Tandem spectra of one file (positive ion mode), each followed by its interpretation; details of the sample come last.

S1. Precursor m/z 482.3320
104.1084 15 C5H14NO+
125.0010 7
216.0633 8
225.0383 13
299.0655 17
310.3106 15 C20H40NO+
313.2755 10 C19H37O3+
339.2937 8
341.3057 100 C21H41O3+
342.3081 10
421.2720 7
426.8236 6
465.3827 8
482.3291 64 precursor
Result: Best ion formula, uncertain: C27H48NO4S+. This spectrum alone may not be enough to confirm it. (p = 0.63). It comes off at 6.8 min.
Possible structures for C27H47NO4S [M+H]+ (probability): CSCCNC(=O)CCC(C)C1CCC2C3C(O)C(O)C4CC(O)CCC4(C)C3CCC12C: 0.31; CSCCNC(=O)CCC(C)C1CCC2C3C(O)CC4CC(O)CCC4(C)C3CC(O)C12C: 0.09; other: 0.60

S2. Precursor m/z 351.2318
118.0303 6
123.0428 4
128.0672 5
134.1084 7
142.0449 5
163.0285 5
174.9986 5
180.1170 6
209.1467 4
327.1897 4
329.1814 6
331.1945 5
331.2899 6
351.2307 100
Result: The ion is C22H32NaO2+. Another ion of the same compound would help confirm this. It comes off at 7.0 min.

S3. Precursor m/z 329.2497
81.0701 8 C6H9+
109.1030 11 C8H13+
119.0861 8 C9H11+
123.1190 6
131.0856 6 C10H11+
145.1012 8 C11H13+
159.1195 7
161.1338 9 C12H17+
175.1503 6 C13H19+
189.1653 6 C14H21+
239.2382 13
311.2431 6
313.2758 17
329.2491 100 precursor
Result: The ion is C22H33O2+. (p = 1.00). It comes off at 7.0 min.

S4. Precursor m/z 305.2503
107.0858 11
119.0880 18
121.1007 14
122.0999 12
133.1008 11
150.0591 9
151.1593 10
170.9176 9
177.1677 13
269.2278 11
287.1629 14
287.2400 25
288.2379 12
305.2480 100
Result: Best ion formula, uncertain: C20H33O2+. It comes off at 7.1 min.

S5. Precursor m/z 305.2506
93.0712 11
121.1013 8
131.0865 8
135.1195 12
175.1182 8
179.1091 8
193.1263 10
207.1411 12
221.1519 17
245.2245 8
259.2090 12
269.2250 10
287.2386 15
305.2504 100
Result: The ion is C20H33O2+. It comes off at 7.1 min.

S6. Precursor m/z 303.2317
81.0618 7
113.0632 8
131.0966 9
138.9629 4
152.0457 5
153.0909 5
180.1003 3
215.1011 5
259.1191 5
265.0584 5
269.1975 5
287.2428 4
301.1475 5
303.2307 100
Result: Best ion formula, uncertain: C20H31O2+. A better scan would help confirm this. It comes off at 7.2 min.

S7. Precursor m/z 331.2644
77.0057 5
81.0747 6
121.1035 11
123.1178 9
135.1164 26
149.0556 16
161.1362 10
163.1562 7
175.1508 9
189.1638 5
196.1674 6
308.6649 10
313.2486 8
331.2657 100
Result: The ion is C22H35O2+. It comes off at 7.2 min.

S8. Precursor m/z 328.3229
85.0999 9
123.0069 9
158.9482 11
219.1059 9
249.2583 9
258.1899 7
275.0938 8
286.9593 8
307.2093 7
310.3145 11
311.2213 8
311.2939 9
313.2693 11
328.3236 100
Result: The ion is C20H42NO2+. It comes off at 7.3 min.

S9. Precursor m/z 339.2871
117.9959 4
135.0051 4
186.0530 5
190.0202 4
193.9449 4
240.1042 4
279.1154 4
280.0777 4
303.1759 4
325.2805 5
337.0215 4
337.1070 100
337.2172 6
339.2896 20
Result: Best ion formula, uncertain: C19H40NaO3+. Another ion of the same compound would help confirm this. Much of the strong signal is not assigned to this ion. It comes off at 7.4 min.

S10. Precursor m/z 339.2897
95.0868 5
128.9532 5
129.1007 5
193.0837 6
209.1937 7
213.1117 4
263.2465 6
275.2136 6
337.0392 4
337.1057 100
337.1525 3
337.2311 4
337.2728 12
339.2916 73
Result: Best ion formula, uncertain: C21H39O3+. A better scan would help confirm this. It comes off at 7.4 min.

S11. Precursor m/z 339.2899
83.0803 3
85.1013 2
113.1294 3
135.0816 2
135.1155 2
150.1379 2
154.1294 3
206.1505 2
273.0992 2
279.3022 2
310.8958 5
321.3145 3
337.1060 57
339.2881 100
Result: Best ion formula, uncertain: C21H39O3+. A better scan would help confirm this. It comes off at 7.4 min.

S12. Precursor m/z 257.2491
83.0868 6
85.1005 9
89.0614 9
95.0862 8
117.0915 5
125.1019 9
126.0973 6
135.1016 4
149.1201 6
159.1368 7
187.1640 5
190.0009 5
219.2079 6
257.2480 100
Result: Best ion formula, uncertain: C16H33O2+. It comes off at 7.4 min.

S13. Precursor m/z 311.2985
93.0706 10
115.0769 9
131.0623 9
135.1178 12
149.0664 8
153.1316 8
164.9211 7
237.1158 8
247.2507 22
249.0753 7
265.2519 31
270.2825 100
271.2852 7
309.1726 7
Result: Low-mass fragments fit 115.0769 C6H11O2+, 93.0706 C7H9+. It comes off at 7.5 min.

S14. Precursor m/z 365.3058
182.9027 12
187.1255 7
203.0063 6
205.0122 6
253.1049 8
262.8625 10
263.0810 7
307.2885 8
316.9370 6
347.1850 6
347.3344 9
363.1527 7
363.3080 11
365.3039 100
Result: Best ion formula, uncertain: C23H41O3+. A better scan would help confirm this. It comes off at 7.5 min.

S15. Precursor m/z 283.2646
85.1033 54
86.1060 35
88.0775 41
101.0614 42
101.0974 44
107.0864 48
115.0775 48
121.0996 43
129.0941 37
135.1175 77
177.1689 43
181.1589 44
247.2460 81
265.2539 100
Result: The ion is C18H35O2+. Much of the strong signal is not assigned to this ion. It comes off at 7.6 min.

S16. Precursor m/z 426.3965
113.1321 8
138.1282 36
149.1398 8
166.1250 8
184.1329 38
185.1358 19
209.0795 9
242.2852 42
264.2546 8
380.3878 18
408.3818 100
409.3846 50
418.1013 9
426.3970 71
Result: The ion is C26H52NO3+. A better scan would help confirm this. It comes off at 7.7 min.

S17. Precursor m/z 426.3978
85.1014 6 C6H13+
97.1000 4
122.1081 4
127.1551 4
138.1275 14 C9H16N+
166.1220 7 C10H16NO+
184.1324 25
240.2687 5 C16H34N+
242.2348 3
242.2799 16
380.3910 9 C25H50NO+ (loss of CH2O2)
408.3828 100 C26H50NO2+ (loss of H2O)
409.3872 15
426.3975 50 precursor
Result: The ion is C26H52NO3+. A better scan would help confirm this. (p = 0.96). It comes off at 7.7 min.

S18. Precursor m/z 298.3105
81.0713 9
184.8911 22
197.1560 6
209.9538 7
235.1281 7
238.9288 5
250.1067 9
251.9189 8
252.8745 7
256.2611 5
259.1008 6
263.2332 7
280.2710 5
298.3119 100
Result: The ion is C19H40NO+. A better scan would help confirm this. It comes off at 7.8 min.

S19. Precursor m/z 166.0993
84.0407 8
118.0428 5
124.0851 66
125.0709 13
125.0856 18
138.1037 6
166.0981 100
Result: Best ion formula, uncertain: C8H12N3O+. A better scan would help confirm this. It comes off at 8.1 min.

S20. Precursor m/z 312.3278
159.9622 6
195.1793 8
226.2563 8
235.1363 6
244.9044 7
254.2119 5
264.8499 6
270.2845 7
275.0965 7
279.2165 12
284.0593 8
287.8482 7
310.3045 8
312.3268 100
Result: Best ion formula, uncertain: C20H42NO+. A better scan would help confirm this. It comes off at 8.2 min.

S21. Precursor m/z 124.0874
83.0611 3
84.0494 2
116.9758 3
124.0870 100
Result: Best ion formula, uncertain: C6H10N3+. It comes off at 8.2 min.

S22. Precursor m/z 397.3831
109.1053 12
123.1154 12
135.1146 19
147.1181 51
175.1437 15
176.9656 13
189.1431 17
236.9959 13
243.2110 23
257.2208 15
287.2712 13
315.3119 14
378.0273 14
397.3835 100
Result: Low-mass fragments fit 147.1181 C11H15+. It comes off at 8.2 min.

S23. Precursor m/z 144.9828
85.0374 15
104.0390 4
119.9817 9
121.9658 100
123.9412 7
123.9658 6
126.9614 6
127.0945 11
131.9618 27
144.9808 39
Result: Reads as inorganic or metal-containing ion. (p = 0.80). It comes off at 8.2 min.

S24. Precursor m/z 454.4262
85.0995 3
138.1276 8 C9H16N+
166.1225 10 C10H16NO+
184.1343 24 C10H18NO2+
268.3006 4
270.3161 27 C18H40N+
271.3222 4
408.4322 6
409.4313 4
413.2689 3
436.4159 100 C28H54NO2+ (loss of H2O)
437.4186 27
438.4172 6
454.4238 67 precursor
Result: Tentatively 10-(octadecylamino)-10-oxodecanoic acid, CCCCCCCCCCCCCCCCCCNC(=O)CCCCCCCCC(=O)O or a related isomer (C28H55NO3, [M+H]+). Class: Fatty Acyls. (p = 0.65). It comes off at 8.2 min.
Possible structures for C28H55NO3 [M+H]+ (probability): 10-(octadecylamino)-10-oxodecanoic acid, CCCCCCCCCCCCCCCCCCNC(=O)CCCCCCCCC(=O)O: 0.65; other: 0.35

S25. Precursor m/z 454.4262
121.1011 3
138.1281 9 C9H16N+
166.1227 8 C10H16NO+
184.1337 35 C10H18NO2+
185.1383 3
268.3011 6 C18H38N+
270.3187 19 C18H40N+
271.3187 4
272.3273 2
408.4174 7
436.4167 100 C28H54NO2+ (loss of H2O)
437.4171 20
438.4191 4
454.4251 71 precursor
Result: Tentatively 10-(octadecylamino)-10-oxodecanoic acid, CCCCCCCCCCCCCCCCCCNC(=O)CCCCCCCCC(=O)O or a related isomer (C28H55NO3, [M+H]+). Class: Fatty Acyls. (p = 0.67). It comes off at 8.2 min.
Possible structures for C28H55NO3 [M+H]+ (probability): 10-(octadecylamino)-10-oxodecanoic acid, CCCCCCCCCCCCCCCCCCNC(=O)CCCCCCCCC(=O)O: 0.67; other: 0.33

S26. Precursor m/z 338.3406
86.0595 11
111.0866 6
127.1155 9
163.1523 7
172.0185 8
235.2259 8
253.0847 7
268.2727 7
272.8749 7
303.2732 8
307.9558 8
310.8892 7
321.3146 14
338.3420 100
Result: The ion is C22H44NO+. A better scan would help confirm this. It comes off at 8.2 min.

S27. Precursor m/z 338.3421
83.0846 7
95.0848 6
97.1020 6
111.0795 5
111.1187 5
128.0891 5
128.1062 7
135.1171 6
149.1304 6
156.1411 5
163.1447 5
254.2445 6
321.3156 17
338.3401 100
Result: Likely the lipid FA 22:1 amide (C22H43NO, [M+H]+). It comes off at 8.2 min.

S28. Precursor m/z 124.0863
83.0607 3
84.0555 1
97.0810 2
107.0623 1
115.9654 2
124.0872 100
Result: The ion is C6H10N3+. A better scan would help confirm this. It comes off at 8.3 min.

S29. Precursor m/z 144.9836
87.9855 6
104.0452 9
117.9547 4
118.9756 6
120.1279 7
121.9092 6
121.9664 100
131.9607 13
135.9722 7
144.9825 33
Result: Best ion formula, uncertain: C5H2N2NaS+. A better scan would help confirm this. Much of the strong signal is not assigned to this ion. It comes off at 8.3 min.

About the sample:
Sample origin: Homo sapiens
Mass spectrometer: impact
Preparation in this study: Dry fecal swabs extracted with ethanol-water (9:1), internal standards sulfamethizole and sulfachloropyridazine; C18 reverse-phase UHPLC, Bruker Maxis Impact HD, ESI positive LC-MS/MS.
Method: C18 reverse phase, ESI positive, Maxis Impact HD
Clinical group: healthy
Material: feces
Extract: ethanol-water (9:1)
Time: day 18
Project: Malawi Legume Study
